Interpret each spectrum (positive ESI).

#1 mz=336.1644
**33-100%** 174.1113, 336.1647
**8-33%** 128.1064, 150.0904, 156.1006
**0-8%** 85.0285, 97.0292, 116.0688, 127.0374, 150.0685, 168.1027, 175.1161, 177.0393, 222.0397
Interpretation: Ion C14H26NO8+, likely [M+H]+ of C14H25NO8; structure open. (p = 0.81). Eluted at 21 s.
Assigned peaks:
- m/z 85.0285 C4H5O2+
- m/z 116.0688 C5H10NO2+
- m/z 128.1064 C7H14NO+
- m/z 150.0904 C9H12NO+ loss of C5H14O7
- m/z 156.1006 C8H14NO2+ loss of C6H12O6
- m/z 174.1113 C8H16NO3+ loss of C6H10O5
- m/z 336.1647 C14H26NO8+ (precursor)

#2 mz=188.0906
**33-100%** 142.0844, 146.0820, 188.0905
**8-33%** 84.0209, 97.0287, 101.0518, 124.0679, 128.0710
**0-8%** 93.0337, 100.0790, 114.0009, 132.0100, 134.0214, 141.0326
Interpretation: Ion C8H14NO4+, likely [M+H]+ of C8H13NO4; structure open. Eluted at 23 s.

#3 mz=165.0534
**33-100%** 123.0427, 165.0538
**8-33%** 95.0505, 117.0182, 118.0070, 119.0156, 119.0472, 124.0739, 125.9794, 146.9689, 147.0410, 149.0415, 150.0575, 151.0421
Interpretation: Ion formula C9H9O3+; adduct and structure open. Eluted at 27 s.

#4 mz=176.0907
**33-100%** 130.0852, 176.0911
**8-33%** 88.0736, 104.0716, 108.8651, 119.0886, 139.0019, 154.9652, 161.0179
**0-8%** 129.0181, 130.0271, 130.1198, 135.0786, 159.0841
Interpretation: Ion C7H14NO4+, likely [M+H]+ of C7H13NO4; structure open. Eluted at 29 s.

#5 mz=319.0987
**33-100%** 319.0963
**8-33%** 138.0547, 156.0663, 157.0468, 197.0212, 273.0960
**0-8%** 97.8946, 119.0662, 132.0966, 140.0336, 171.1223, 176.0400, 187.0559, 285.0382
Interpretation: Mass differences fit C5H8O4 to 187.0559, C6H10O5 to 157.0468. Low-mass fragments fit 140.0336 C6H6NO3+. Formula: undetermined. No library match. Eluted at 29 s.

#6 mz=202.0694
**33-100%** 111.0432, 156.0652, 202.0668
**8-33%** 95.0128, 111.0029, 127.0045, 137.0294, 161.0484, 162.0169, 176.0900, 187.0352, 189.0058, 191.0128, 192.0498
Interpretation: Ion formula C8H12NO5+; adduct and structure open. A better scan would help confirm this. (p = 0.96). Eluted at 31 s.
Assigned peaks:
- m/z 95.0128 C5H3O2+ loss of C3H9NO3
- m/z 111.0432 C6H7O2+ loss of C2H5NO3
- m/z 156.0652 C7H10NO3+ loss of CH2O2

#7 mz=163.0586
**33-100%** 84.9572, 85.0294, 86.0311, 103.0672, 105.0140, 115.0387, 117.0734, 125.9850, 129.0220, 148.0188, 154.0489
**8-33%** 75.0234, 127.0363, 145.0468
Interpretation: Best ion formula, uncertain: C6H11O5+. Eluted at 37 s.

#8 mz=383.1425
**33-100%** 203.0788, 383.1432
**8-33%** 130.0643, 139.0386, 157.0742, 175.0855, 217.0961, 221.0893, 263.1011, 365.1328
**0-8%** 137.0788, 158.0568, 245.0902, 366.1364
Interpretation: Ion C17H23N2O8+, likely [M+H]+ of C17H22N2O8; structure open. A better scan would help confirm this. (p = 0.87). Eluted at 39 s.
Assigned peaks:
- m/z 130.0643 C9H8N+
- m/z 137.0788 C5H13O4+
- m/z 139.0386 C7H7O3+
- m/z 157.0742 C10H9N2+
- m/z 175.0855 C10H11N2O+
- m/z 203.0788 C11H11N2O2+ loss of C6H12O6
- m/z 217.0961 C12H13N2O2+ loss of C5H10O6
- m/z 221.0893 C11H13N2O3+ loss of C6H10O5
- m/z 245.0902 C13H13N2O3+ loss of C4H10O5
- m/z 263.1011 C13H15N2O4+ loss of C4H8O4
- m/z 365.1328 C17H21N2O7+ loss of H2O
- m/z 383.1432 C17H23N2O8+ (precursor)

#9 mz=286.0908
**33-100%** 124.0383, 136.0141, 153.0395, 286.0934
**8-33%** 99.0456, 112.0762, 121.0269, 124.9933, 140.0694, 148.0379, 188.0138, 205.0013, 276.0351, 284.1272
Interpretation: Mass differences fit C6H10O5 to 124.0383. Candidate ion formulas, none certain: C12H16NO7+ (64% of fragment height). Assuming C12H16NO7+: main product ions: 153.0395 C4H9O6+, 148.0379 C8H6NO2+, 140.0694 C7H10NO2+, 124.0383 C6H6NO2+, 121.0269 C7H5O2+, 112.0762 C6H10NO+. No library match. Eluted at 46 s.

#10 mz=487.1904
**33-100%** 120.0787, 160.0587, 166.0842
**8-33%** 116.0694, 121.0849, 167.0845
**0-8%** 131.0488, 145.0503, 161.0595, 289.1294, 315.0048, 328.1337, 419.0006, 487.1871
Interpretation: Low-mass fragments fit 116.0694 C5H10NO2+. Candidate ion formulas, none certain: C21H31N2O11+ (91% of fragment height). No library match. Eluted at 49 s.

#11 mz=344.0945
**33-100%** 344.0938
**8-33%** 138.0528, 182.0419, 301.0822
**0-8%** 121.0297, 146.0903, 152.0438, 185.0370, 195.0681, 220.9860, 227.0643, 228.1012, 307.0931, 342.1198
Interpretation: Mass differences fit C6H10O5 to 182.0419. Low-mass fragments fit 146.0903 C5H12N3O2+. Formula: undetermined. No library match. Eluted at 51 s.

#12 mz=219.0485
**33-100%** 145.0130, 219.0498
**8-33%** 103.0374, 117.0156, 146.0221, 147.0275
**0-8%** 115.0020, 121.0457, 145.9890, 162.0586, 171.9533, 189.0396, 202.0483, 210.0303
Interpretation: Low-mass fragments fit 115.0020 C4H3O4+, 103.0374 C4H7O3+. Formula: undetermined. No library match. Eluted at 52 s.

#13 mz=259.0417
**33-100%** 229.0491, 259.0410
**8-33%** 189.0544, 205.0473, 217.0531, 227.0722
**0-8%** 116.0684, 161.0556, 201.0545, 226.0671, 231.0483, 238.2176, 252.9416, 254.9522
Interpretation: Formula: undetermined. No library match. Eluted at 52 s.

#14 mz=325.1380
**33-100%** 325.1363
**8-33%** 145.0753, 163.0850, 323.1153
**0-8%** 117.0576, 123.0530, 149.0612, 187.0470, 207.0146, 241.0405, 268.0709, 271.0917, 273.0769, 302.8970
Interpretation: Mass differences fit C6H10O5 to 163.0850, C6H12O6 to 145.0753. Formula: undetermined. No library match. Eluted at 53 s.

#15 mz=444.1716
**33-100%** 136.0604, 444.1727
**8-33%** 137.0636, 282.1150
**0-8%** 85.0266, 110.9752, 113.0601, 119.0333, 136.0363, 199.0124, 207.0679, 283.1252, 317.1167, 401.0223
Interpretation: Ion C17H26N5O9+, likely [M+H]+ of C17H25N5O9; structure open. A better scan would help confirm this. (p = 0.88). Eluted at 54 s.
Assigned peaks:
- m/z 113.0601 C6H9O2+
- m/z 444.1727 C17H26N5O9+ (precursor)
Candidates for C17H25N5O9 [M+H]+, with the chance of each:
- COC1C(OC2OC(CO)C(O)C(O)C2O)C(CO)OC1n1cnc2c(N)ncnc21 (in silico) (5%)
- COC1C(CO)OC(n2cnc3c(N)ncnc32)C1OC1OC(CO)C(O)C(O)C1O (in silico) (5%)
- none of these (90%)

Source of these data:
Species: Citrus sinensis
Acquired on: maXis 4G
Preparation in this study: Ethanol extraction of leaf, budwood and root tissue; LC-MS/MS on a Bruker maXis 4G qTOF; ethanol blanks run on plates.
Sample: extract: ethanol; strain: Valencia scion; material: Roots; genotype: rootstock Swingle; disease rating: 3; setting: orchard grove
Title: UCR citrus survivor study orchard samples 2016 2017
